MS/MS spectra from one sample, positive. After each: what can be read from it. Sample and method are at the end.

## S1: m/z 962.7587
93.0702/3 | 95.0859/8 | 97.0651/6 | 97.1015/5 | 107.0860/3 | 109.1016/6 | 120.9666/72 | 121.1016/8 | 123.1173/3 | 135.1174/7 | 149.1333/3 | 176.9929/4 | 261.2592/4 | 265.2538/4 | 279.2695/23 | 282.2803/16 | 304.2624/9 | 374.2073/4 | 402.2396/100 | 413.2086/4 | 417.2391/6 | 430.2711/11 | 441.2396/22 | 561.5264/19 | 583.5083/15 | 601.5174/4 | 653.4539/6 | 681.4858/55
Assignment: Fragments with one fitting formula: 135.1174 C10H15+, 121.1016 C9H13+, 109.1016 C8H13+, 97.1015 C7H13+, 97.0651 C6H9O+, 95.0859 C7H11+. Formula: undetermined. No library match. Eluted at 24.2 min.

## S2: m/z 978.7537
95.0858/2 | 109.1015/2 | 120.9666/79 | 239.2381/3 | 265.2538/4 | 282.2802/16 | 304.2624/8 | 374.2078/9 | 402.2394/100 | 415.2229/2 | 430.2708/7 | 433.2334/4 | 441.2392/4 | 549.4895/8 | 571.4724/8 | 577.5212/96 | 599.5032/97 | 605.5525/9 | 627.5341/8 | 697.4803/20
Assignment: Ion formula probably C62H101NNaO6+. Another ion of the same compound would help confirm this. Eluted at 23.8 min.
Assigned peaks: 627.5341 = C39H72NaO4+; 599.5032 = C37H68NaO4+; 577.5212 = C37H69O4+; 571.4724 = C35H64NaO4+; 549.4895 = C35H65O4+; 402.2394 = C22H35NaO5+•; 304.2624 = C18H35NNaO+; 282.2802 = C18H36NO+

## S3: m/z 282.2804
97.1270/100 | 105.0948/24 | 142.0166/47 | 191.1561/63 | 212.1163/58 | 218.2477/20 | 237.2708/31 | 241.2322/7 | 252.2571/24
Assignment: Ion formula probably C18H36NO+. Much of the strong signal is not assigned to this ion. Eluted at 23.8 min.

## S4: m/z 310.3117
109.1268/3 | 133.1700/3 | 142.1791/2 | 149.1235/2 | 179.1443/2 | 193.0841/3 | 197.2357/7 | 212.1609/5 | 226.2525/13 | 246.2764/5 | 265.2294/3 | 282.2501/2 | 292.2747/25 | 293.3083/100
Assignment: Ranked ion formulas (unconfirmed): C20H40NO+, score 0.11. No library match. Eluted at 24.2 min.

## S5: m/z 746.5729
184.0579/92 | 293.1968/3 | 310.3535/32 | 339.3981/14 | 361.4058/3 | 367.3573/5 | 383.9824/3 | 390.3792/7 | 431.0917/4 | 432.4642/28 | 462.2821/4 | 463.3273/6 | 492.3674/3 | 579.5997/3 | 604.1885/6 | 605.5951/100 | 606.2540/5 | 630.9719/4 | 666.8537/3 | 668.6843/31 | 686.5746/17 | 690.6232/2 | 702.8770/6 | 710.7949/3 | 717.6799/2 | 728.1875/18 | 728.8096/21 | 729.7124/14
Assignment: Ion formula probably C41H81NO8P+. This scan alone may not settle the call. Eluted at 24.8 min.

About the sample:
Species: Homo sapiens
MS platform: LTQ Orbitrap Velos
Treatment: viral protein S plasmid
Time: 48 h
Material: cells
Strain: HEK293T
Project: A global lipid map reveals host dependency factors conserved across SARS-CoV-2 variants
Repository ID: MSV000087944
